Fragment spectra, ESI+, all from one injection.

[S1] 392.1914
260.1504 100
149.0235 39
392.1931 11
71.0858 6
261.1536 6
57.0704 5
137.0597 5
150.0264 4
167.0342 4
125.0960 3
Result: Mass differences fit C5H8O4 to 260.1504. Fragments with one fitting formula: 71.0858 C5H11+. Formula: undetermined. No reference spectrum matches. RT = 2.5 min

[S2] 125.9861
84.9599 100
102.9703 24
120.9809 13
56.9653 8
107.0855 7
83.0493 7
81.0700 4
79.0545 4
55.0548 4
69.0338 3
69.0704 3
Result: Probably not a sample metabolite as such: calcium adduct ion, CaC3H4NO2+. RT = 2.6 min

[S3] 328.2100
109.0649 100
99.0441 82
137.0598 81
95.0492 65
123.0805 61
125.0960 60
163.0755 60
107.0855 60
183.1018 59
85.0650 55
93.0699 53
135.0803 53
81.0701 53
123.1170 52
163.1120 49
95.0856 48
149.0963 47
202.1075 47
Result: Tentative composition C17H30NO5+. A better scan would help confirm this. RT = 2.6 min.
Fragment ions: 202.1075 C9H16NO4+; 183.1018 C10H15O3+; 163.1120 C11H15O+; 163.0755 C10H11O2+; 149.0963 C10H13O+; 137.0598 C8H9O2+; 123.1170 C9H15+; 109.0649 C7H9O+; 107.0855 C8H11+; 99.0441 C5H7O2+; 95.0856 C7H11+; 95.0492 C6H7O+; 93.0699 C7H9+; 85.0650 C5H9O+; 81.0701 C6H9+

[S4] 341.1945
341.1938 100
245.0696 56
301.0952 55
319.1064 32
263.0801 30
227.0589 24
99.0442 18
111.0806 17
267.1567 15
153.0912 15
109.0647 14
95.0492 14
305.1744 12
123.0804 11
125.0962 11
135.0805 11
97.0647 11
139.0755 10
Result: Mass differences fit 2 H2O to 305.1744. Fragments with one fitting formula: 111.0806 C7H11O+, 99.0442 C5H7O2+, 95.0492 C6H7O+. Formula: undetermined. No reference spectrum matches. RT = 2.6 min

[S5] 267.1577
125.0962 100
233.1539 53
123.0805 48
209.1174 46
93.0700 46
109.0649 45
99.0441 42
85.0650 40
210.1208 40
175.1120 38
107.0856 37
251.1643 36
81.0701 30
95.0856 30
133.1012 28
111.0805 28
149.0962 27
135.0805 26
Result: Ion formula C15H23O4+; adduct and structure open. A better scan would help confirm this. RT = 2.6 min.
Fragment ions: 209.1174 C12H17O3+ loss of C3H6O; 175.1120 C12H15O+ loss of C3H8O3; 149.0962 C10H13O+; 111.0805 C7H11O+; 109.0649 C7H9O+; 107.0856 C8H11+; 99.0441 C5H7O2+; 95.0856 C7H11+; 93.0700 C7H9+; 85.0650 C5H9O+; 81.0701 C6H9+

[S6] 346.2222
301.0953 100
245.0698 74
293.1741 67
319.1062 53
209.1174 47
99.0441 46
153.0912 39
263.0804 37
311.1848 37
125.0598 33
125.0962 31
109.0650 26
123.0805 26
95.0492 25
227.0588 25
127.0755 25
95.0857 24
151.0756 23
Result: C17H32NO6+; most likely C17H28O6 as [M+NH4]+. No structure assigned. RT = 2.6 min.
Fragment ions: 311.1848 C17H27O5+ loss of H2O + NH3; 293.1741 C17H25O4+ loss of 2 H2O + NH3; 153.0912 C9H13O2+; 151.0756 C9H11O2+; 127.0755 C7H11O2+; 125.0598 C7H9O2+; 109.0650 C7H9O+; 99.0441 C5H7O2+; 95.0857 C7H11+; 95.0492 C6H7O+

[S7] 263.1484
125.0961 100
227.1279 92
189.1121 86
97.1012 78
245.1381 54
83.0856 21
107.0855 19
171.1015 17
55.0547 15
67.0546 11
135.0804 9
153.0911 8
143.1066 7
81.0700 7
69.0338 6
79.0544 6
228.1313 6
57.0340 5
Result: Probably MG 9:1;O2, C12H22O6, as [M+H]+. RT = 2.6 min.
Fragment ions: 245.1381 C12H21O5+ loss of H2O; 227.1279 C12H19O4+ loss of 2 H2O; 189.1121 C9H17O4+ loss of C3H6O2; 171.1015 C9H15O3+ loss of C3H8O3; 153.0911 C9H13O2+; 143.1066 C8H15O2+; 107.0855 C8H11+; 97.1012 C7H13+; 83.0856 C6H11+; 81.0700 C6H9+; 79.0544 C6H7+; 69.0338 C4H5O+; 67.0546 C5H7+; 57.0340 C3H5O+; 55.0547 C4H7+

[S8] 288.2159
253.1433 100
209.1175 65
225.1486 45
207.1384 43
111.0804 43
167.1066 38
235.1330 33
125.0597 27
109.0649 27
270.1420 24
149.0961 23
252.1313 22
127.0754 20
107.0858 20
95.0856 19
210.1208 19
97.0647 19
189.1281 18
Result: Tentative composition C15H30NO4+. A better scan would help confirm this. RT = 2.7 min.
Fragment ions: 225.1486 C13H21O3+ loss of C2H9NO; 207.1384 C13H19O2+ loss of C2H11NO2; 189.1281 C13H17O+ loss of C2H13NO3; 149.0961 C10H13O+; 127.0754 C7H11O2+; 125.0597 C7H9O2+; 111.0804 C7H11O+; 109.0649 C7H9O+; 107.0858 C8H11+; 97.0647 C6H9O+; 95.0856 C7H11+

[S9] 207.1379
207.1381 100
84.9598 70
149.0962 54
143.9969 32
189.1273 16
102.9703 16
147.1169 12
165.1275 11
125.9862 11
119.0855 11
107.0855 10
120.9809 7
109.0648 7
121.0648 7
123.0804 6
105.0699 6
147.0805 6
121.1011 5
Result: Ion formula C13H19O2+; adduct and structure open. RT = 2.7 min

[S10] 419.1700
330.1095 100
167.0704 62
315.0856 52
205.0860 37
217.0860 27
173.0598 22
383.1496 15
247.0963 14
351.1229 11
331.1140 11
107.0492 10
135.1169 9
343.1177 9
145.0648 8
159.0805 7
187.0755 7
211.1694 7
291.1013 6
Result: [M+H]+ of C22H26O8; probably syringaresinol, COc1cc(C2OCC3C(c4cc(OC)c(O)c(OC)c4)OCC23)cc(OC)c1O or a near isomer. RT = 2.7 min.
Possible structures for C22H26O8 [M+H]+ (probability): syringaresinol, COc1cc(C2OCC3C(c4cc(OC)c(O)c(OC)c4)OCC23)cc(OC)c1O, p=0.41; other, p=0.59
Fragment ions: 383.1496 C22H23O6+ loss of 2 H2O; 351.1229 C21H19O5+ loss of CH8O3; 343.1177 C19H19O6+ loss of C3H8O2; 330.1095 C18H18O6+•; 315.0856 C17H15O6+; 291.1013 C19H15O3+; 247.0963 C14H15O4+; 217.0860 C13H13O3+; 205.0860 C12H13O3+; 187.0755 C12H11O2+; 173.0598 C11H9O2+; 167.0704 C9H11O3+; 159.0805 C11H11O+; 145.0648 C10H9O+; 135.1169 C10H15+; 107.0492 C7H7O+

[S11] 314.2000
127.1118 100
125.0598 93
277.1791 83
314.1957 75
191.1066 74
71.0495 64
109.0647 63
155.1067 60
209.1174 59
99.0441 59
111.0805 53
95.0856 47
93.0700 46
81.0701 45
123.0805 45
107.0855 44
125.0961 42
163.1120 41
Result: Fragments with one fitting formula: 163.1120 C11H15O+, 111.0805 C7H11O+, 107.0855 C8H11+, 99.0441 C5H7O2+, 95.0856 C7H11+, 93.0700 C7H9+, 81.0701 C6H9+, 71.0495 C4H7O+. Formula: undetermined. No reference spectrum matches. RT = 2.7 min

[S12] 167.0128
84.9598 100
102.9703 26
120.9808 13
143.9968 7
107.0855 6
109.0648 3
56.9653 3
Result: Reads as inorganic or metal-containing ion. RT = 2.7 min

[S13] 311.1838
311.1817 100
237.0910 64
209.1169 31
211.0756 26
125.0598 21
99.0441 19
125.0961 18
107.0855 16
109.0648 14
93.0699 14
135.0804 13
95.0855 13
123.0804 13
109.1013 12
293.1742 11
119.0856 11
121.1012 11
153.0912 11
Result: Mass differences fit H2O to 293.1742. Fragments with one fitting formula: 125.0598 C7H9O2+, 119.0856 C9H11+, 109.1013 C8H13+, 107.0855 C8H11+, 99.0441 C5H7O2+, 95.0855 C7H11+, 93.0699 C7H9+. Formula: undetermined. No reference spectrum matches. RT = 2.7 min

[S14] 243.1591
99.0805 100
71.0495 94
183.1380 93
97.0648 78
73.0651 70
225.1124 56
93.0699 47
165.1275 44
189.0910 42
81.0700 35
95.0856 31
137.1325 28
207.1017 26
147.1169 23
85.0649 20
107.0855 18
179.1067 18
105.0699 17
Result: C13H23O4+; most likely C13H22O4 as [M+H]+. No structure assigned. RT = 2.7 min.
Fragment ions: 183.1380 C11H19O2+ loss of C2H4O2; 179.1067 C11H15O2+ loss of C2H8O2; 165.1275 C11H17O+ loss of C2H6O3; 147.1169 C11H15+ loss of C2H8O4; 137.1325 C10H17+; 107.0855 C8H11+; 105.0699 C8H9+; 99.0805 C6H11O+; 97.0648 C6H9O+; 95.0856 C7H11+; 93.0699 C7H9+; 85.0649 C5H9O+; 81.0700 C6H9+; 73.0651 C4H9O+; 71.0495 C4H7O+

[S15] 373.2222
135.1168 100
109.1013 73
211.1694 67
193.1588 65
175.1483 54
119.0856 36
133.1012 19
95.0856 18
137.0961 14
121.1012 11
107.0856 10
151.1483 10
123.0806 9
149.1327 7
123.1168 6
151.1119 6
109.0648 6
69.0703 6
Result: C19H33O7+; most likely C19H32O7 as [M+H]+. No structure assigned. Likely class: Fatty Acyls. RT = 2.7 min.
Possible structures for C19H32O7 [M+H]+ (probability): CC1=CC(=O)CC(C)(C)C1CCC(C)OC1OC(CO)C(O)C(O)C1O, p=0.12; other, p=0.88
Fragment ions: 211.1694 C13H23O2+; 193.1588 C13H21O+; 175.1483 C13H19+; 151.1483 C11H19+; 151.1119 C10H15O+; 149.1327 C11H17+; 137.0961 C9H13O+; 135.1168 C10H15+; 123.1168 C9H15+; 119.0856 C9H11+; 109.1013 C8H13+; 109.0648 C7H9O+; 107.0856 C8H11+; 95.0856 C7H11+; 69.0703 C5H9+

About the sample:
Organism: Homo sapiens
Mass spectrometer: Q Exactive
Preparation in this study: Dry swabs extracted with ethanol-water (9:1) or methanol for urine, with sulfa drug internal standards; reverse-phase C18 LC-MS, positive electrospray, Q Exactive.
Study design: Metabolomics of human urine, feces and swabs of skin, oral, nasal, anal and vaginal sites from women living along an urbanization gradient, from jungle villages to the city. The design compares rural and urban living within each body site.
Method: C18 positive ESI, Q Exactive
Extract: ethanol-water (9:1)
Material: oral cavity
Clinical group: healthy
Study: Amerindians UrbanizationGradient
Tags: feces, urine, skin, urban
